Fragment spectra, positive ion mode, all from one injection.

{"spectrum": "F1", "precursor_mz": 111.0805, "precursor_charge": "1+", "data": [[55.055,0.381,"C4H7+"],[69.071,0.221,"C5H9+"],[83.086,0.310,"C6H11+"],[111.081,1.000,"C7H11O+ precursor"]]}
ID: Ion C7H11O+, likely [M+H]+ of C7H10O; structure open. Retention 368 s. CE 30.

{"spectrum": "F2", "precursor_mz": 175.0897, "precursor_charge": "1+", "data": [[86.007,0.021],[88.022,1.000,"C3H6NS+"],[98.960,0.025],[114.957,0.108],[115.964,0.070],[116.973,0.050],[117.980,0.106],[130.033,0.914,"C5H8NOS+"],[131.036,0.024],[132.967,0.043],[143.958,0.023],[160.013,0.027],[161.009,0.080],[161.970,0.029],[175.089,0.127,"C7H15N2OS+ precursor"]]}
ID: Ion C7H15N2OS+, likely [M+H]+ of C7H14N2OS; structure open. Retention 369 s. CE 30.
Ranked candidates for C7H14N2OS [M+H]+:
  37% N,N-dimethylmorpholine-4-carbothioamide, CN(C)C(=S)N1CCOCC1
  63% other

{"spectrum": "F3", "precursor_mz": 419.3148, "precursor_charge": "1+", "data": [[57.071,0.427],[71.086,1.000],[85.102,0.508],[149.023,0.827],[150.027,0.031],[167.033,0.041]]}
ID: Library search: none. No formula scored well. Small ions: 85.102 C6H13+, 71.086 C5H11+. Retention 369 s. CE 30.

{"spectrum": "F4", "precursor_mz": 199.1799, "precursor_charge": "1+", "data": [[58.066,0.082,"C3H8N+"],[67.055,0.035],[69.071,0.088,"C5H9+"],[72.045,0.130,"C3H6NO+"],[74.097,1.000,"C4H12N+"],[81.071,0.053,"C6H9+"],[83.086,0.072,"C6H11+"],[93.070,0.066,"C7H9+"],[95.086,0.039],[97.065,0.054,"C6H9O+"],[100.076,0.333,"C5H10NO+"],[106.964,0.122],[107.086,0.060,"C8H11+"],[109.101,0.046,"C8H13+"],[111.044,0.069],[117.067,0.035],[121.064,0.074],[125.097,0.034],[134.958,0.067],[135.080,0.050],[139.075,0.081],[152.970,0.061],[153.092,0.048],[163.075,0.048],[180.175,0.051],[181.087,0.097],[182.190,0.078],[199.181,0.670,"C11H23N2O+ precursor"]]}
ID: Ion C11H23N2O+, likely [M+H]+ of C11H22N2O; structure open. Likely class: Organic carbonic acids and derivatives. Retention 370 s. CE 30.
Ranked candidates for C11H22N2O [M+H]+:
  42% 3-cyclohexyl-1,1-diethylurea, CCN(CC)C(=O)NC1CCCCC1
  6% 3-(cyclopentylmethyl)-1,1-diethylurea, CCN(CC)C(=O)NCC1CCCC1
  52% other

{"spectrum": "F5", "precursor_mz": 276.1435, "precursor_charge": "1+", "data": [[101.060,0.725,"C5H9O2+"],[139.075,0.583,"C8H11O2+"],[155.071,1.000,"C8H11O3+"],[181.084,0.362],[213.112,0.503],[235.169,0.511],[241.108,0.423,"C12H17O5+"]]}
ID: Best ion formula, uncertain: C12H22NO6+. Retention 370 s. CE 30.
Ranked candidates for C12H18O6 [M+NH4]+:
  20% CC(=O)C1(C)CC2(O)OC(C)(C(C)=O)OC2(C)O1
  80% other

{"spectrum": "F6", "precursor_mz": 235.1798, "precursor_charge": "1+", "data": [[57.071,0.026],[86.097,1.000,"C5H12N+"],[179.106,0.038],[190.122,0.026],[199.096,0.027]]}
ID: Ion C14H23N2O+, likely [M+H]+ of C14H22N2O; structure open. A better scan would help confirm this. Retention 371 s. CE 30.

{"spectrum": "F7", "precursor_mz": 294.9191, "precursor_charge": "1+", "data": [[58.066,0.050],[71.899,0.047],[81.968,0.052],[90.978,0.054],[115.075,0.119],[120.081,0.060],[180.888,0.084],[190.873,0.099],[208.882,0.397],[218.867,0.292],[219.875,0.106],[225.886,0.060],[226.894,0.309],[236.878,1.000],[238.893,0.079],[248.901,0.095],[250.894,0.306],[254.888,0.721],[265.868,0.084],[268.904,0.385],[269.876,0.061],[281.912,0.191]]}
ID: Likely inorganic or metal-containing ion. Retention 371 s. CE 30.

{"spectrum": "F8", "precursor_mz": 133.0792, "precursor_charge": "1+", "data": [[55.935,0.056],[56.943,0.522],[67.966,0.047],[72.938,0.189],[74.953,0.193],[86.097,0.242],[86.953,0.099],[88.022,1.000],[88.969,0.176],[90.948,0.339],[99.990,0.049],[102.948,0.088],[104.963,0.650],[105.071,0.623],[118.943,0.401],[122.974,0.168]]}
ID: Best ion formula, uncertain: C5H13N2S+. Much of the strong signal is not assigned to this ion. Retention 371 s. CE 30.

{"spectrum": "F9", "precursor_mz": 100.0760, "data": [[55.055,0.037,"C4H7+"],[56.050,0.009,"C3H6N+"],[58.029,0.035,"C2H4NO+"],[69.034,0.026,"C4H5O+"],[71.050,0.010,"C4H7O+"],[72.045,0.016,"C3H6NO+"],[82.066,0.006,"C5H8N+"],[83.086,0.077],[100.076,1.000,"C5H10NO+ precursor"]]}
ID: Best ion formula, uncertain: C5H10NO+. Possibly formed in the source. Retention 372 s. CE 30.

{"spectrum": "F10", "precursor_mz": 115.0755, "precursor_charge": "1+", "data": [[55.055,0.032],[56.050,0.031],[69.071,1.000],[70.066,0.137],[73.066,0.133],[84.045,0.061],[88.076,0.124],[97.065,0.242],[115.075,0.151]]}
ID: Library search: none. No formula scored well. Losses from the precursor: H2O to 97.065, C2H2O to 73.066, CH2O2 to 69.071. Small ions: 97.065 C6H9O+, 73.066 C4H9O+, 70.066 C4H8N+, 69.071 C5H9+. Retention 373 s. CE 30.

{"spectrum": "F11", "precursor_mz": 262.1643, "precursor_charge": "1+", "data": [[57.071,0.213,"C4H9+"],[84.960,0.163],[101.060,0.503,"C5H9O2+"],[109.066,0.389,"C7H9O+"],[169.087,1.000,"C9H13O3+"],[179.118,0.282],[185.081,0.343,"C9H13O4+"],[191.169,0.186],[199.098,0.253],[215.120,0.167],[227.092,0.262],[233.922,0.268]]}
ID: Ion C12H24NO5+, likely [M+NH4]+ of C12H20O5; structure open. Retention 373 s. CE 30.

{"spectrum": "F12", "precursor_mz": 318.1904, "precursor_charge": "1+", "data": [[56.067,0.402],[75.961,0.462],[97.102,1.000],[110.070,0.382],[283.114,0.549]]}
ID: Best ion formula, uncertain: C15H28NO6+. A better scan would help confirm this. Much of the strong signal is not assigned to this ion. Retention 373 s. CE 30.

{"spectrum": "F13", "precursor_mz": 268.1033, "precursor_charge": "1+", "data": [[57.070,0.039],[67.055,0.030],[74.061,0.060,"C3H8NO+"],[81.071,0.042,"C6H9+"],[83.086,0.039],[95.086,0.053,"C7H11+"],[109.101,0.039],[136.062,1.000,"C5H6N5+"],[225.973,0.022],[268.106,0.067,"C10H14N5O4+ precursor"]]}
ID: Likely Adenosine, Nc1ncnc2c1ncn2C1OC(CO)C(O)C1O or a close isomer (C10H13N5O4, [M+H]+). Likely class: Purine nucleosides. Retention 373 s. CE 30.
Ranked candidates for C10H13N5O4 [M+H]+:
  39% Adenosine, Nc1ncnc2c1ncn2C1OC(CO)C(O)C1O
  61% other

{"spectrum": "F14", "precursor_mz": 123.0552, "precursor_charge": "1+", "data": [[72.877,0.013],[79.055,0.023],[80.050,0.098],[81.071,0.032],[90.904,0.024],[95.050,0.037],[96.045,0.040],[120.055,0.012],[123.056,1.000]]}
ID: Likely Nicotinamide, NC(=O)c1cccnc1 or a close isomer (C6H6N2O, [M+H]+). Retention 373 s. CE 30.

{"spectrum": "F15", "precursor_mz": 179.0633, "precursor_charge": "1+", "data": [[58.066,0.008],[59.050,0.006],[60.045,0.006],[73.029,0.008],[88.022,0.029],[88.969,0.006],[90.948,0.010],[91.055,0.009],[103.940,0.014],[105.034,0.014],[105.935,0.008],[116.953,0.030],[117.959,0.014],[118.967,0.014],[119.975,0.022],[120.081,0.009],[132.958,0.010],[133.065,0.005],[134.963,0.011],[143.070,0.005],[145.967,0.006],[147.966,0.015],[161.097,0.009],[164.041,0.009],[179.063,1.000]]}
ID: Likely inorganic or metal-containing ion. A better scan would help confirm this. Retention 374 s. CE 30.

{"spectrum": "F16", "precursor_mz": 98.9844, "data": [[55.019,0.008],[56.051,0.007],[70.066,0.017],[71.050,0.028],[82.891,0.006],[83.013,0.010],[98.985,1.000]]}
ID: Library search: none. No formula scored well. Retention 374 s. CE 30.

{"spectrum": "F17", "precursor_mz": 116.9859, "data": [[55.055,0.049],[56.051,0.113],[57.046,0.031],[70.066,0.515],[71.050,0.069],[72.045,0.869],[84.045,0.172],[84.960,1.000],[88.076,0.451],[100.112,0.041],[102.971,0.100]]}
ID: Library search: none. No formula scored well. Losses from the precursor: CH4O to 84.960. Retention 375 s. CE 30.

{"spectrum": "F18", "precursor_mz": 159.1125, "precursor_charge": "1+", "data": [[70.029,0.030],[72.045,1.000,"C3H6NO+"],[113.060,0.031],[114.055,0.494,"C5H8NO2+"],[159.112,0.279,"C7H15N2O2+ precursor"]]}
ID: [M+H]+ of C7H14N2O2; a weak lead is N,N-dimethylmorpholine-4-carboxamide, CN(C)C(=O)N1CCOCC1 or something close to it. Retention 375 s. CE 30.
Ranked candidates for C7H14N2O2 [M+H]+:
  40% N,N-dimethylmorpholine-4-carboxamide, CN(C)C(=O)N1CCOCC1
  60% other

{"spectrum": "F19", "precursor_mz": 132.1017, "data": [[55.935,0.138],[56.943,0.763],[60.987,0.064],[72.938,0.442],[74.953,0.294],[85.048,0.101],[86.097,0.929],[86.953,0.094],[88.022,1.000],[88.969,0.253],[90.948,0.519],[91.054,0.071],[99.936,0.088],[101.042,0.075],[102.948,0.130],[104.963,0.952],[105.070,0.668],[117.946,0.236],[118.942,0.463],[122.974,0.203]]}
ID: Ion formula C6H14NO2+; adduct and structure open. Much of the strong signal is not assigned to this ion. Retention 375 s. CE 30.

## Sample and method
Species: Homo sapiens
MS platform: Agilent 6545 QTOF
Extract: 80% methanol
Strain: MDA-MB-231
Genotype: KDM2B knockdown (shKDM2B)
Material: breast cancer cells
Run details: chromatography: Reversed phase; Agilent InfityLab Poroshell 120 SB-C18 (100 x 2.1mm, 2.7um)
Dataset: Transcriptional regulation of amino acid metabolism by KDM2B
